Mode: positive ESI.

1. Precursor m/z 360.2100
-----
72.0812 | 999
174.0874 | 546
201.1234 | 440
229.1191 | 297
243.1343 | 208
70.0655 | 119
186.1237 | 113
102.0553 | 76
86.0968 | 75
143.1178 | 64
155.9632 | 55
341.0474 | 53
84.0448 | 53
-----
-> Low-mass fragments fit 143.1178 C7H15N2O+, 102.0553 C4H8NO2+, 86.0968 C5H12N+, 84.0448 C4H6NO+, 72.0812 C4H10N+, 70.0655 C4H8N+. Eluted at 2.4 min.

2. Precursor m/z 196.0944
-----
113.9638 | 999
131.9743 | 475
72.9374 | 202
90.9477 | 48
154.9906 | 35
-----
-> Reads as inorganic or metal-containing ion. Estimated probability 0.80. Eluted at 2.4 min.

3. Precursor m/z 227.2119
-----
156.1385 | 999 "C9H18NO+"
227.2122 | 556 "C13H27N2O+ precursor"
111.0443 | 280
86.0967 | 254 "C5H12N+"
83.0492 | 205 "C5H7O+"
100.0393 | 84
110.0603 | 70 "C6H8NO+"
90.9768 | 45
80.0065 | 42
118.9475 | 36
-----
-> C13H27N2O+; most likely C13H26N2O as [M+H]+. No structure assigned. Estimated probability 0.78. Eluted at 2.4 min.

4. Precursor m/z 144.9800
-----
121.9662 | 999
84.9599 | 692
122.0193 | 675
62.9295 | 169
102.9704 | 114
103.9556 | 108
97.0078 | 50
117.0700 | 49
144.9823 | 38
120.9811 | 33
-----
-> Reads as inorganic or metal-containing ion. Estimated probability 0.80. Eluted at 2.4 min.

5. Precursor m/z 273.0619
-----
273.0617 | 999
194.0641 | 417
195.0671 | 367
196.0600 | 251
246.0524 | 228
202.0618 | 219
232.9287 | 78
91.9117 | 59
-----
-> Ion formula probably C12H9N4O4+. A better scan would help confirm this. Eluted at 2.4 min.

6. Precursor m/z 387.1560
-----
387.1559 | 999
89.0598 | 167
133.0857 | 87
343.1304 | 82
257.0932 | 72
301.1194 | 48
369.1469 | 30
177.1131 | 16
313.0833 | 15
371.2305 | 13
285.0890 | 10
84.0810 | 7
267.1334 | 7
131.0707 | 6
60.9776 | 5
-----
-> Mass differences fit H2O to 369.1469. Low-mass fragments fit 89.0598 C4H9O2+. Eluted at 2.4 min.

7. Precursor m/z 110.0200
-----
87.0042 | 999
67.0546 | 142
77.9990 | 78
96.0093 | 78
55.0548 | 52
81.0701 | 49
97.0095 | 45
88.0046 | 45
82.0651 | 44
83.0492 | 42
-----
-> Unassigned. Eluted at 2.4 min.

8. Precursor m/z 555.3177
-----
100.0758 | 999 "C5H10NO+"
555.3172 | 310 "C30H43N4O6+ precursor"
537.3056 | 163 "C30H41N4O5+"
155.1181 | 156 "C8H15N2O+"
171.1493 | 88 "C9H19N2O+"
532.7845 | 53
260.9297 | 42
-----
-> Ion formula probably C30H43N4O6+. A better scan would help confirm this. Estimated probability 0.69. Eluted at 2.5 min.

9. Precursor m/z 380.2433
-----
380.2455 | 999 "C21H34NO5+ precursor"
91.0543 | 536 "C7H7+"
264.1970 | 222 "C16H26NO2+"
58.0656 | 172 "C3H8N+"
234.1850 | 131 "C15H24NO+"
288.1808 | 75 "C14H26NO5+"
72.0813 | 73 "C4H10N+"
172.1326 | 52 "C9H18NO2+"
269.0459 | 41
218.1565 | 38
200.1691 | 38
132.9791 | 35
335.9212 | 34
-----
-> Ion formula probably C21H34NO5+. Estimated probability 0.79. Eluted at 2.5 min.

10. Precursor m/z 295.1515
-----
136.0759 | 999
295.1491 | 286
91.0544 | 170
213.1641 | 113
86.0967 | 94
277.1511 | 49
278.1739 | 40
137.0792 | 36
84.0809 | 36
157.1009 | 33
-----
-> Low-mass fragments fit 136.0759 C8H10NO+, 91.0544 C7H7+, 86.0967 C5H12N+. Eluted at 2.5 min.

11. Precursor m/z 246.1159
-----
156.1023 | 999 "C8H14NO2+"
246.1157 | 802 "C11H20NO3S+ precursor"
138.0916 | 253 "C8H12NO+"
162.9219 | 69
192.2194 | 55
63.9267 | 55
133.0312 | 52 "C5H9O2S+"
56.9883 | 47
-----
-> Ion formula probably C11H20NO3S+. This ion alone may not settle the call. Estimated probability 0.74. Eluted at 2.5 min.

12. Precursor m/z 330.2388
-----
72.0812 | 999 "C4H10N+"
171.1495 | 737 "C9H19N2O+"
199.1445 | 313 "C10H19N2O2+"
231.1707 | 77 "C11H23N2O3+"
86.0967 | 32
-----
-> C16H32N3O4+; most likely C16H31N3O4 as [M+H]+. No structure assigned. Estimated probability 0.99. Eluted at 2.5 min.
Chance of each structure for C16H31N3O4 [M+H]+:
- 0.29 Val-Val-Leu, CC(C)CC(NC(=O)C(NC(=O)C(N)C(C)C)C(C)C)C(=O)O
- 0.18 Val-Val-Ile, CCC(C)C(NC(=O)C(NC(=O)C(N)C(C)C)C(C)C)C(=O)O
- 0.53 none of these

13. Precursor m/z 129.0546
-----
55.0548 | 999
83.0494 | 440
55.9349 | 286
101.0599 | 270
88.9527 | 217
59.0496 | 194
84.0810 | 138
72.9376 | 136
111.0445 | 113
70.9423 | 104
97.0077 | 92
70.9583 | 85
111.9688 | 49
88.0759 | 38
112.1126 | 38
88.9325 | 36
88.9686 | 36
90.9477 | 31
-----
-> Mass differences fit H2O to 111.0445, CO to 101.0599, CH2O2 to 83.0494, C2H2O3 to 55.0548. Low-mass fragments fit 111.0445 C6H7O2+, 101.0599 C5H9O2+, 83.0494 C5H7O+, 59.0496 C3H7O+, 55.0548 C4H7+. Eluted at 2.6 min.

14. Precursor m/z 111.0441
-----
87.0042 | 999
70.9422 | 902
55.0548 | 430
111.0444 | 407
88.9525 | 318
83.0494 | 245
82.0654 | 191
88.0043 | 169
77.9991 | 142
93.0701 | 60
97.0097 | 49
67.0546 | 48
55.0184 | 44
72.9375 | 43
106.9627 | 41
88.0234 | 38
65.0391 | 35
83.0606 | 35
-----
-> C6H7O2+; most likely C6H6O2 as [M+H]+. No structure assigned. Much of the strong signal is not assigned to this ion. Eluted at 2.6 min.

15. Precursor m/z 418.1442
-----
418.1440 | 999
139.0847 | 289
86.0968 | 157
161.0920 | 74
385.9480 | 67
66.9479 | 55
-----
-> Low-mass fragments fit 161.0920 C6H13N2O3+, 86.0968 C5H12N+. Eluted at 2.6 min.

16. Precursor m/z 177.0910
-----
177.0911 | 999 "C11H13O2+ precursor"
149.0966 | 538 "C10H13O+"
131.0856 | 507 "C10H11+"
132.0809 | 412
159.0808 | 396 "C11H11O+"
117.0701 | 306 "C9H9+"
119.0496 | 130 "C8H7O+"
93.0703 | 117 "C7H9+"
95.0497 | 96 "C6H7O+"
107.0860 | 96 "C8H11+"
79.0548 | 92 "C6H7+"
91.0546 | 89 "C7H7+"
135.0806 | 84 "C9H11O+"
88.0220 | 55
105.0703 | 52 "C8H9+"
133.0652 | 43 "C9H9O+"
107.0494 | 41 "C7H7O+"
111.0442 | 35 "C6H7O2+"
121.1016 | 35 "C9H13+"
121.0654 | 34 "C8H9O+"
146.9613 | 32
55.0187 | 29 "C3H3O+"
131.9747 | 29
160.0857 | 24
121.0282 | 24 "C7H5O2+"
108.0061 | 24
54.0834 | 20
-----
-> C11H13O2+; most likely C11H12O2 as [M+H]+. No structure assigned. Estimated probability 0.84. Eluted at 2.6 min.
Chance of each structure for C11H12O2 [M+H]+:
- 0.06 tetracyclo[6.3.0.02,6.05,9]undecane-3,11-dione, O=C1CC2C3CC(=O)C4C3CC2C14
- 0.04 2,3a,5,6,7,7a-hexahydro-1H-cyclopenta[a]pentalene-3,4-dione, O=C1CCC2=C1C1C(=O)CCC1C2
- 0.90 none of these

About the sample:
Source: Rattus norvegicus
MS platform: Q Exactive
Preparation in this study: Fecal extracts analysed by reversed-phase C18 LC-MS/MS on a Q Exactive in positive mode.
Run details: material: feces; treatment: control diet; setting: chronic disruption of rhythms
Study: ONR Primary - Rat - fecal
